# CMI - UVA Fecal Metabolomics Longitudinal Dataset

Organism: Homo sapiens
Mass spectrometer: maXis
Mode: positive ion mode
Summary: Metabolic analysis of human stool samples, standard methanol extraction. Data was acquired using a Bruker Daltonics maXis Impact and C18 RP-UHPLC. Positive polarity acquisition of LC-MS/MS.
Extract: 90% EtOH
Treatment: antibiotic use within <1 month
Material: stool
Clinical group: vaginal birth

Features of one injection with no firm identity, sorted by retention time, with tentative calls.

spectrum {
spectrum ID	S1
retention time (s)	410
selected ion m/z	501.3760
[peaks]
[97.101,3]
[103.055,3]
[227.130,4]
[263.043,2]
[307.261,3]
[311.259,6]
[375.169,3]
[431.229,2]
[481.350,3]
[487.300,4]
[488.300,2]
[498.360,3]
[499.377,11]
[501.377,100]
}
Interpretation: Small ions: 97.101 C7H13+. No confident formula. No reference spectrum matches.

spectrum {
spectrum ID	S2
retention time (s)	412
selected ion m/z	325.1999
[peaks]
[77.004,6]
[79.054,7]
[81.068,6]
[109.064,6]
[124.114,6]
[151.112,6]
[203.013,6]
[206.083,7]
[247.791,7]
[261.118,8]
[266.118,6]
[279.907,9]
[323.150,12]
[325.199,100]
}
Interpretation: Ion formula probably C18H29O5+. This spectrum alone may not be enough to confirm it.

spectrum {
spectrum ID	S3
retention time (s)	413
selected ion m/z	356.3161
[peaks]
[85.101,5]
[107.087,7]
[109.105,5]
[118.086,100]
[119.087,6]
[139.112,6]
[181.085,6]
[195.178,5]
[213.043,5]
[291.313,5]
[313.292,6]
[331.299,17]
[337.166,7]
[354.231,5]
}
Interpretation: [M+H]+ of C21H41NO3; a weak lead is N-Palmitoyl valine, CCCCCCCCCCCCCCCC(=O)NC(C(=O)O)C(C)C or something close to it. Confidence 0.64.
Chance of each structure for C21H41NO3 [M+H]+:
  14% N-Palmitoyl valine, CCCCCCCCCCCCCCCC(=O)NC(C(=O)O)C(C)C
  86% not listed
Fragment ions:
  85.101 C6H13+
  118.086 C5H12NO2+
  139.112 C9H15O+

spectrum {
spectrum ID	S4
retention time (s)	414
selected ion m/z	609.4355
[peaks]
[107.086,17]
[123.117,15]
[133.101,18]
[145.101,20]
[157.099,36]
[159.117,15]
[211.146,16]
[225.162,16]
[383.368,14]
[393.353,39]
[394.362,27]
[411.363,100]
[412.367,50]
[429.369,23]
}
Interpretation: Ion formula probably C35H61O8+. Confidence 0.89.
Fragment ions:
  107.086 C8H11+
  123.117 C9H15+
  133.101 C10H13+
  145.101 C11H13+
  159.117 C12H15+
  383.368 C28H47+
  411.363 C29H47O+

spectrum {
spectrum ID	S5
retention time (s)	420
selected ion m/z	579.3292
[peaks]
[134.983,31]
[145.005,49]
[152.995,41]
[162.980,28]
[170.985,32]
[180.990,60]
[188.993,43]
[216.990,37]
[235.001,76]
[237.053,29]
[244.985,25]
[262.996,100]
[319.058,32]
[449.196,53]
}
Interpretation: Ion formula probably C28H52O10P+. Confidence 0.67.
Fragment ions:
  134.983 C3H4O4P+
  145.005 C5H6O3P+
  152.995 C3H6O5P+
  162.980 C4H4O5P+
  170.985 C6H4O4P+
  180.990 C4H6O6P+
  216.990 C7H6O6P+
  235.001 C7H8O7P+
  237.053 C8H14O6P+
  244.985 C8H6O7P+

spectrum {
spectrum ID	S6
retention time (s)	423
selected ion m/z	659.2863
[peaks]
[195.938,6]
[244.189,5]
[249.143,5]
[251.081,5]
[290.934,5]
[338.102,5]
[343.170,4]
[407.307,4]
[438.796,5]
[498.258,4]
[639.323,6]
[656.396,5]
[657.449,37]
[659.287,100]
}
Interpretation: Ion formula probably C33H50NaO8P2+. This ion alone may not settle the call.

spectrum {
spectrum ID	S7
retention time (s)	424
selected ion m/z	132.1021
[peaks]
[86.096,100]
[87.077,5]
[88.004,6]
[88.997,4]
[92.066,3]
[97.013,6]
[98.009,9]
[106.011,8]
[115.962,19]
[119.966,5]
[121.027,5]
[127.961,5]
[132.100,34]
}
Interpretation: [M+H]+ of C6H13NO2; a weak lead is Leucine, CC(C)CC(N)C(=O)O or something close to it. Confidence 0.52.
Chance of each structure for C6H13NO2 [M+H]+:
  52% Leucine, CC(C)CC(N)C(=O)O
  7% Isoleucine, CCC(C)C(N)C(=O)O
  41% not listed
Fragment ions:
  86.096 C5H12N+ (loss of CH2O2)
  132.100 precursor

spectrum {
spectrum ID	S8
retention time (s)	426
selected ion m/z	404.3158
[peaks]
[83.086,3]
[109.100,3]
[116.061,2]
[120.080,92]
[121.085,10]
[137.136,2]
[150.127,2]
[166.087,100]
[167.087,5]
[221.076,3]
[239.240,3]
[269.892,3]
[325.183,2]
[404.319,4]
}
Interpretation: [M+H]+ of C25H41NO3; probably Phe-C16:0, CCCCCCCCCCCCCCCC(=O)NC(Cc1ccccc1)C(=O)O or a near isomer. Confidence 0.86.
Chance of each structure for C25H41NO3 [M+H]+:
  86% Phe-C16:0, CCCCCCCCCCCCCCCC(=O)NC(Cc1ccccc1)C(=O)O
  14% not listed
Fragment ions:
  120.080 C8H10N+
  166.087 C9H12NO2+
  404.319 precursor

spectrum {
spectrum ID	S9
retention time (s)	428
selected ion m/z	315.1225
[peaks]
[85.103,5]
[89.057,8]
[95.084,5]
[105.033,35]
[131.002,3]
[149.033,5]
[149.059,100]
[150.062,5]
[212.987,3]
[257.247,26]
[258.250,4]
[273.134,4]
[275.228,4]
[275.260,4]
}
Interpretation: [M+H]+ of C18H18O5; probably Diethylene glycol dibenzoate, O=C(OCCOCCOC(=O)c1ccccc1)c1ccccc1 or a near isomer. Confidence 0.74.
Chance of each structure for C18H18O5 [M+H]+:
  45% Diethylene glycol dibenzoate, O=C(OCCOCCOC(=O)c1ccccc1)c1ccccc1
  55% not listed
Fragment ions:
  105.033 C7H5O+
  149.059 C9H9O2+

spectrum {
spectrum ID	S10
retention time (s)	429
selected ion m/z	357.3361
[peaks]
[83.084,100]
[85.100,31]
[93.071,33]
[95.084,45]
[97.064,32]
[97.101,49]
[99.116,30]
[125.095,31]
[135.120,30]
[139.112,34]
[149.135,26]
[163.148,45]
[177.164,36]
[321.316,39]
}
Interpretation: Composition C22H45O3+; not identified further. A better scan would help confirm this.

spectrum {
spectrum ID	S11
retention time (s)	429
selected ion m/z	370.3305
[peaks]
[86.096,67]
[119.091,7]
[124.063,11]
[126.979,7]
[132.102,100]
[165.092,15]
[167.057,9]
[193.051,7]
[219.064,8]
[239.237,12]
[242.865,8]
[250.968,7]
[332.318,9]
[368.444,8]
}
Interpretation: Ion formula probably C22H44NO3+. Confidence 0.80.
Fragment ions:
  86.096 C5H12N+
  132.102 C6H14NO2+
  239.237 C16H31O+

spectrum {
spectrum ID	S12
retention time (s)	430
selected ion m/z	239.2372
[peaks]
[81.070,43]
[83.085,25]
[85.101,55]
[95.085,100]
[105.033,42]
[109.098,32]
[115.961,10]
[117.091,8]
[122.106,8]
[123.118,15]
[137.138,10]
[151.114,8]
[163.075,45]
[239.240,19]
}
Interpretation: Ion formula probably C16H31O+. Confidence 0.84.
Fragment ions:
  81.070 C6H9+
  83.085 C6H11+
  85.101 C6H13+
  95.085 C7H11+

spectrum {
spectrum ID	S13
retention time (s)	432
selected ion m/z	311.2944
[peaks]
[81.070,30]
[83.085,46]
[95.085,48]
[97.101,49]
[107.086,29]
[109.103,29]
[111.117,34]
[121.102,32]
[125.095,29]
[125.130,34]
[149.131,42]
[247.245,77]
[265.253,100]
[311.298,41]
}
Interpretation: Probably FA 18:1 ethyl ester, C20H38O2, as [M+H]+. Confidence 0.74.
Fragment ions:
  81.070 C6H9+
  83.085 C6H11+
  95.085 C7H11+
  97.101 C7H13+
  107.086 C8H11+
  111.117 C8H15+
  121.102 C9H13+
  125.095 C8H13O+
  149.131 C11H17+
  265.253 C18H33O+ (loss of C2H6O)

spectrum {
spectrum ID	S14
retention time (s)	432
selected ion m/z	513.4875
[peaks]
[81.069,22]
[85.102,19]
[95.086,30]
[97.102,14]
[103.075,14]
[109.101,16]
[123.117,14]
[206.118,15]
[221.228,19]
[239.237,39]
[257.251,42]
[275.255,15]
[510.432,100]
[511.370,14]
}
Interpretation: Ion formula probably C32H65O4+. Much of the strong signal is not assigned to this ion.

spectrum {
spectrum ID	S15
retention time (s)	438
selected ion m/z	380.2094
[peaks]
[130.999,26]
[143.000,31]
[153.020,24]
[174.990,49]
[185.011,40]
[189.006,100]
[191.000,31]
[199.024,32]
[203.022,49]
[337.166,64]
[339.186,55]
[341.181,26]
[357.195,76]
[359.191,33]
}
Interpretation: Likely metal adduct ion. Confidence 0.67.

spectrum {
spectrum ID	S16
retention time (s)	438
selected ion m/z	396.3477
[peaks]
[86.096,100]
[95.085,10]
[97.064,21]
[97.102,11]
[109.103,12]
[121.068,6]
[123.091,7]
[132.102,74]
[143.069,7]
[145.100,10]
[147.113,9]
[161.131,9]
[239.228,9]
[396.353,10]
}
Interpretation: A weak lead: FA 18:1 amide of leucine, C24H45NO3, [M+H]+. Confidence 0.58.
Fragment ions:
  86.096 C5H12N+
  95.085 C7H11+
  97.064 C6H9O+
  132.102 C6H14NO2+

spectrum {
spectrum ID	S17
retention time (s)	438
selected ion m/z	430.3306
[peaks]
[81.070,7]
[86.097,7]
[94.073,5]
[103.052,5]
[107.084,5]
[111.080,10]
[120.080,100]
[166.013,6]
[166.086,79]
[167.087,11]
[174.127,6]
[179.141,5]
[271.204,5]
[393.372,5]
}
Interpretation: Ion formula probably C27H44NO3+. Confidence 0.80.
Fragment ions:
  81.070 C6H9+
  86.097 C5H12N+
  111.080 C7H11O+
  120.080 C8H10N+
  166.086 C9H12NO2+
  174.127 C12H16N+

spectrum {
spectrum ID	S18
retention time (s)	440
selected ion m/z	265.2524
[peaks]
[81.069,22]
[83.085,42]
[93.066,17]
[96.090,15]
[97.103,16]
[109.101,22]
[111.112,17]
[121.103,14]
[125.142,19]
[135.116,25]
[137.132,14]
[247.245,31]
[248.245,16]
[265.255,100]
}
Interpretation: Small ions: 135.116 C10H15+, 109.101 C8H13+, 83.085 C6H11+. No confident formula. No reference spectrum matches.

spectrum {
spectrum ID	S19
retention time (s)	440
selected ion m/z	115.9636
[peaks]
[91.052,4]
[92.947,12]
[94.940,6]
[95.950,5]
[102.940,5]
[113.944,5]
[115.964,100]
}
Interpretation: Likely inorganic or metal-containing ion. Confidence 0.65.

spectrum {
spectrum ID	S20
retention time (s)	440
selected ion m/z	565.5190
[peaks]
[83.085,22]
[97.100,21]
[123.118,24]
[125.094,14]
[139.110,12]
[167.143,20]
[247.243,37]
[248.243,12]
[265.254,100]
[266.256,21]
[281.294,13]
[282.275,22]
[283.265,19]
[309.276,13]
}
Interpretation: Composition C36H69O4+; not identified further.

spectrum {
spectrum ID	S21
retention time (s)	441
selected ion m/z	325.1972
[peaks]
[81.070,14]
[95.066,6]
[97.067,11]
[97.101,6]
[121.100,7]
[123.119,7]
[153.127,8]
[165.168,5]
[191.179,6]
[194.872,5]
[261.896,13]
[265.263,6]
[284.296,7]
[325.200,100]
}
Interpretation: Small ions: 97.101 C7H13+, 81.070 C6H9+. No confident formula. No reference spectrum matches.

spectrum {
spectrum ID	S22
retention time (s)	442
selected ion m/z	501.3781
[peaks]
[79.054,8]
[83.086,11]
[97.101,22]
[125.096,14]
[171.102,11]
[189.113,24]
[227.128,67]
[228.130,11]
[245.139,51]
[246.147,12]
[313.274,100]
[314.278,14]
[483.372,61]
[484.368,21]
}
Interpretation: Ion formula probably C28H53O7+.
Fragment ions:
  79.054 C6H7+
  83.086 C6H11+
  97.101 C7H13+
  125.096 C8H13O+
  171.102 C9H15O3+
  189.113 C9H17O4+
  245.139 C12H21O5+
  313.274 C19H37O3+

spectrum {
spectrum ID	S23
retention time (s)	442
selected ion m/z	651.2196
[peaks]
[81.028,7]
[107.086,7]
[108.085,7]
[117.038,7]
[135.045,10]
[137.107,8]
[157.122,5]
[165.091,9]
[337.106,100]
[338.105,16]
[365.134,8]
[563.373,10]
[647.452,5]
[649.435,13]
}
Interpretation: Ion formula probably C36H36NaO10+. Confidence 0.58.
Fragment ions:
  107.086 C8H11+
  135.045 C8H7O2+
  157.122 C9H17O2+
  165.091 C10H13O2+
  337.106 C20H17O5+
  365.134 C20H22NaO5+

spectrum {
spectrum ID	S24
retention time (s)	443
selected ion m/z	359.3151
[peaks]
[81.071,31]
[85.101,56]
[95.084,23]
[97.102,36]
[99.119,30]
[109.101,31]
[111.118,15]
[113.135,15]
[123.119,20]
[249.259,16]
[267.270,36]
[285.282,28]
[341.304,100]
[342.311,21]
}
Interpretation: A weak lead: MG 18:0, C21H42O4, [M+H]+. Confidence 0.56.
Fragment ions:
  81.071 C6H9+
  85.101 C6H13+
  97.102 C7H13+
  109.101 C8H13+
  341.304 C21H41O3+ (loss of H2O)

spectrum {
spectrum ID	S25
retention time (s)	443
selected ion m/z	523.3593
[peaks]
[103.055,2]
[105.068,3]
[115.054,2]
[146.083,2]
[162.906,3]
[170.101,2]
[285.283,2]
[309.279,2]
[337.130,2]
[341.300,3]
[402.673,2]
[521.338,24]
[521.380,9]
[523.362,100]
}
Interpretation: Ion formula probably C28H52NaO7+. A better scan would help confirm this.

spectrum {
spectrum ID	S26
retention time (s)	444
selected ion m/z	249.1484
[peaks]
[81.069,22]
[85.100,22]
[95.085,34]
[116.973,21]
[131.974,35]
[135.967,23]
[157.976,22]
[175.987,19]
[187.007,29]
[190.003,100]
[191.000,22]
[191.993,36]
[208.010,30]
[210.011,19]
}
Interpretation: Ion formula probably C15H21O3+. Much of the strong signal is not assigned to this ion.

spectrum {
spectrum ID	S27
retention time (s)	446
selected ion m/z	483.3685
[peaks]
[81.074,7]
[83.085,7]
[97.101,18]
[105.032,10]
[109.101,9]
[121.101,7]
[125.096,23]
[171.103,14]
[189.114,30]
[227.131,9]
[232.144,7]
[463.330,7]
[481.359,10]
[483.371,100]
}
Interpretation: Small ions: 125.096 C8H13O+, 121.101 C9H13+, 109.101 C8H13+, 97.101 C7H13+, 83.085 C6H11+. No confident formula. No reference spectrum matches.

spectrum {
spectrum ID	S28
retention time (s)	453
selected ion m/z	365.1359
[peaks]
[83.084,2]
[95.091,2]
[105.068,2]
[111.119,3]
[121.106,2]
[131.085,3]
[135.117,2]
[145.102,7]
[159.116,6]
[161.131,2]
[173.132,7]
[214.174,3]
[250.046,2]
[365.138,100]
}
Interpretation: Small ions: 173.132 C13H17+, 135.117 C10H15+. No confident formula. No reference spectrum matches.

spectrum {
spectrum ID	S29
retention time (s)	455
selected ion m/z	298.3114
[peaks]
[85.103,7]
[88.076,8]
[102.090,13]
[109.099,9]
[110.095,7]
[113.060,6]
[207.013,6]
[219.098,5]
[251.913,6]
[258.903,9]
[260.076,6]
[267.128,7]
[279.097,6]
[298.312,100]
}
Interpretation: Small ions: 88.076 C4H10NO+. No confident formula. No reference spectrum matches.
